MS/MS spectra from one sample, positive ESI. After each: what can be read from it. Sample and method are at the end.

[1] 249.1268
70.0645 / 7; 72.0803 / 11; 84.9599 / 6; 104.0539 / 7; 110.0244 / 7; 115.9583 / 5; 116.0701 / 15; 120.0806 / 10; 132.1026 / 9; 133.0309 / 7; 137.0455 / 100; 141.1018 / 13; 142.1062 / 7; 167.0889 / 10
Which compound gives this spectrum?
Ion formula probably C10H21N2O3S+. The call may need more than this one scan. Much of the strong signal is not assigned to this ion. Eluted at 0.7 min.

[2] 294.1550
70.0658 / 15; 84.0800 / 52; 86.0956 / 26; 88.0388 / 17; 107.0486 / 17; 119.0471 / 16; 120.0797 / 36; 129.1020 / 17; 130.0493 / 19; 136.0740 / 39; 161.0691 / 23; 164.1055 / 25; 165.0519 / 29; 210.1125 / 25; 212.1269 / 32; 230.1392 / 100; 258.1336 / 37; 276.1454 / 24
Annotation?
C12H24NO7+; most likely C12H23NO7 as [M+H]+. No structure assigned. This scan alone may not settle the call. Eluted at 0.4 min.
Peaks:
258.1336: C12H20NO5+ (loss of 2 H2O)
212.1269: C11H18NO3+ (loss of CH6O4)
210.1125: C11H16NO3+ (loss of CH8O4)
130.0493: C5H8NO3+
120.0797: C8H10N+
107.0486: C7H7O+
88.0388: C3H6NO2+
86.0956: C5H12N+
84.0800: C5H10N+
70.0658: C4H8N+
Possible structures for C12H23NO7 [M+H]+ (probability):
CC(C)CC(NC(C=O)C(O)C(O)C(O)CO)C(=O)O: 40%
CC(C)CC(NCC(=O)C(O)C(O)C(O)CO)C(=O)O: 5%
something else: 55%

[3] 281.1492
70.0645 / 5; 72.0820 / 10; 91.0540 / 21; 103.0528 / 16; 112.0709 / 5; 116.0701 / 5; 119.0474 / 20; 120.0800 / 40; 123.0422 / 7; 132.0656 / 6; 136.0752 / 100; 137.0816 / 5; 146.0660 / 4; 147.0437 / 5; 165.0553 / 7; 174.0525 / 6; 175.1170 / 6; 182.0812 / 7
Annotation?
C14H21N2O4+; most likely C14H20N2O4 as [M+H]+. No structure assigned. Likely class: Carboxylic acids and derivatives. Eluted at 0.7 min.
Peaks:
182.0812: C9H12NO3+ (loss of C5H9NO)
147.0437: C9H7O2+
136.0752: C8H10NO+
132.0656: C5H10NO3+
120.0800: C8H10N+
116.0701: C5H10NO2+
91.0540: C7H7+
70.0645: C4H8N+
Possible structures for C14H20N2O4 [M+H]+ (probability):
Val-Tyr, CC(C)C(N)C(=O)NC(Cc1ccc(O)cc1)C(=O)O: 13%
2-(5-aminopentanoylamino)-3-(4-hydroxyphenyl)propanoic acid, NCCCCC(=O)NC(Cc1ccc(O)cc1)C(=O)O: 9%
Tyrosyl-Valine, CC(C)C(NC(=O)C(N)Cc1ccc(O)cc1)C(=O)O: 6%
something else: 72%

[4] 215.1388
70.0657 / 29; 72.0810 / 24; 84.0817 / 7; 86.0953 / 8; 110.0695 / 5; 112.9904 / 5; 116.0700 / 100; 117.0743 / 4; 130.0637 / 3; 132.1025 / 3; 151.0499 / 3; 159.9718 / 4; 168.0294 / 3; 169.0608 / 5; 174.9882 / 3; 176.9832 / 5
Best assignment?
C10H19N2O3+; most likely C10H18N2O3 as [M+H]+. No structure assigned. Likely class: Carboxylic acids and derivatives. This scan alone may not settle the call. Eluted at 0.6 min.
Peaks:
116.0700: C5H10NO2+ (loss of C5H9NO)
86.0953: C5H12N+
72.0810: C4H10N+
70.0657: C4H8N+

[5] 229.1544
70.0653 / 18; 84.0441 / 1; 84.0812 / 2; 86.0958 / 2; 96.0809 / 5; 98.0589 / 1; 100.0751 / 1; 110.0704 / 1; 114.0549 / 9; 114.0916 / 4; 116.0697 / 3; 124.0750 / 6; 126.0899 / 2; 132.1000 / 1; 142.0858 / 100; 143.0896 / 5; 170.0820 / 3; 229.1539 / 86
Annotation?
[M]+ of C11H21N2O3; best candidate, uncertain: Tmap, CC(C(=O)N1CCCC1C(=O)[O-])[N+](C)(C)C. Eluted at 0.4 min.
Peaks:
229.1539: precursor
142.0858: C7H12NO2+ (loss of C4H9NO)
124.0750: C7H10NO+
114.0916: C6H12NO+
114.0549: C5H8NO2+
96.0809: C6H10N+
70.0653: C4H8N+
Possible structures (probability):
Tmap, CC(C(=O)N1CCCC1C(=O)[O-])[N+](C)(C)C as [M]+: 68%
C[N+](C)(C)CCC(=O)N1CCCC1C(=O)O as [M]+ (in silico): 3%
something else: 29%

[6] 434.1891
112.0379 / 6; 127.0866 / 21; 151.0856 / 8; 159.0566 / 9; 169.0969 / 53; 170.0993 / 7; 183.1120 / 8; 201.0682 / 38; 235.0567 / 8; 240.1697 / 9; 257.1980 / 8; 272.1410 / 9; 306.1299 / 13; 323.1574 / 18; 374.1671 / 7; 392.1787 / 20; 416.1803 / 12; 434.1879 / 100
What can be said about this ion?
C17H32N5O4S2+; most likely C17H31N5O4S2 as [M+H]+. No structure assigned. This scan alone may not settle the call. Eluted at 0.4 min.
Peaks:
434.1879: precursor
374.1671: C15H28N5O2S2+ (loss of C2H4O2)
306.1299: C12H24N3O2S2+
272.1410: C12H22N3O2S+
240.1697: C12H22N3O2+
201.0682: C8H13N2O2S+
183.1120: C9H15N2O2+
169.0969: C8H13N2O2+
151.0856: C8H11N2O+
127.0866: C6H11N2O+

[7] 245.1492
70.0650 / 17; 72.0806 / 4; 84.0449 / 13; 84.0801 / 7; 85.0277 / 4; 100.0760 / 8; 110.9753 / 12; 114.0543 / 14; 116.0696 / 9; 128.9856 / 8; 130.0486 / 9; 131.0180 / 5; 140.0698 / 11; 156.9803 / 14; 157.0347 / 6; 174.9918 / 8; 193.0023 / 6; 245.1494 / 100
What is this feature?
Composition C11H21N2O4+; not identified further. This scan alone may not settle the call. Eluted at 0.3 min.
Peaks:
245.1494: precursor
140.0698: C7H10NO2+
130.0486: C5H8NO3+
116.0696: C5H10NO2+
114.0543: C5H8NO2+
100.0760: C5H10NO+
85.0277: C4H5O2+
84.0801: C5H10N+
84.0449: C4H6NO+
72.0806: C4H10N+
70.0650: C4H8N+

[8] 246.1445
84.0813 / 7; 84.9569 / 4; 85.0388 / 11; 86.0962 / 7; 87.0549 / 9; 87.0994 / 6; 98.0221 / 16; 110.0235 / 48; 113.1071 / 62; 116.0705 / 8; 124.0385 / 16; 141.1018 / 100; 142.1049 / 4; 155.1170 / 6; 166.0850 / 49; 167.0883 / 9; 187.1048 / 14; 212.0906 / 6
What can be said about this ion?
[M+H]+ of C10H19N3O4; a weak lead is Asn-Leu, CC(C)CC(NC(=O)C(N)CC(N)=O)C(=O)O or something close to it. Likely class: Carboxylic acids and derivatives. Eluted at 0.6 min.
Peaks:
166.0850: C9H12NO2+ (loss of CH8N2O2)
155.1170: C8H15N2O+ (loss of C2H5NO3)
141.1018: C7H13N2O+
124.0385: C6H6NO2+
116.0705: C5H10NO2+
113.1071: C6H13N2+
110.0235: C5H4NO2+
87.0549: C3H7N2O+
86.0962: C5H12N+
85.0388: C3H5N2O+
84.0813: C5H10N+
Possible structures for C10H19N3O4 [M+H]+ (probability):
Asn-Leu, CC(C)CC(NC(=O)C(N)CC(N)=O)C(=O)O: 63%
Asparaginyl-Isoleucine, CCC(C)C(NC(=O)C(N)CC(N)=O)C(=O)O: 4%
something else: 33%

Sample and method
Source: Acinonyx jubatus
Mass spectrometer: maXis
This injection: method: C18 positive ESI maXis; treatment: original diet (Special Beef); material: feces; health: unhealthy
Dataset: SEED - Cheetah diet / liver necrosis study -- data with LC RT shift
